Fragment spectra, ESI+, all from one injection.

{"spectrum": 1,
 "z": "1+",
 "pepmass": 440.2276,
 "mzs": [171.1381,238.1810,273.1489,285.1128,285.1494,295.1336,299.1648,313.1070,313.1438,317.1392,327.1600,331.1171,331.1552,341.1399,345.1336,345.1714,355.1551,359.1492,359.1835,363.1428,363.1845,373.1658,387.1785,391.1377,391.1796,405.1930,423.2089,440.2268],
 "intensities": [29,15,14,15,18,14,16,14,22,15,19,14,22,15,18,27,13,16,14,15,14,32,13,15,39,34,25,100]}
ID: The ion is C22H34NO8+. Retention 473 s.

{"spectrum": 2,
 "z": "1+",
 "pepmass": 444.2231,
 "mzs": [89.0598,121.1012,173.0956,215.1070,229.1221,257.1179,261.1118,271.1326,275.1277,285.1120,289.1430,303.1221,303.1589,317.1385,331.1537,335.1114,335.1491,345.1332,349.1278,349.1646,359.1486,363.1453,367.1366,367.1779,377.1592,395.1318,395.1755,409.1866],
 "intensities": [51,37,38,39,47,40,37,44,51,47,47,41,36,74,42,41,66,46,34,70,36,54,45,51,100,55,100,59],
 "ann": ["C4H9O2+","C9H13+","C12H13O+","C14H15O2+","C15H17O2+","","","","","","","","C18H23O4+ loss of C3H11NO5","C18H21O5+ loss of C3H13NO4","C19H23O5+ loss of C2H11NO4","","C18H23O6+ loss of C3H11NO3","C19H21O6+ loss of C2H13NO3","C18H21O7+ loss of C3H13NO2","C19H25O6+ loss of C2H9NO3","C20H23O6+ loss of CH11NO3","C19H23O7+ loss of C2H11NO2","","","C20H25O7+ loss of CH9NO2","","","C21H29O8+ loss of H2O + NH3"]}
ID: Ion C21H34NO9+, likely [M+NH4]+ of C21H30O9; structure open. Retention 475 s.

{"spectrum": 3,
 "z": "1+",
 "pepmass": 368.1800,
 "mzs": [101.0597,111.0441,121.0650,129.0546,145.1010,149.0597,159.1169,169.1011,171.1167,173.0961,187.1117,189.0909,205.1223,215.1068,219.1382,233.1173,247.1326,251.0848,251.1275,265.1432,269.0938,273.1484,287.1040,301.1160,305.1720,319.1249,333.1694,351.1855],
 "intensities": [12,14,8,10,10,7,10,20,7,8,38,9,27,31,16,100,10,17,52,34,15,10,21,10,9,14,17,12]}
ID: Likely calcium adduct ion: CaC17H32N2O2S+. Retention 475 s.

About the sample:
Source given for the study: environmental samples
Instrument: Q Exactive
Extract: solid-phase extraction (PPL)
Setting: coral reef, Moorea
Material: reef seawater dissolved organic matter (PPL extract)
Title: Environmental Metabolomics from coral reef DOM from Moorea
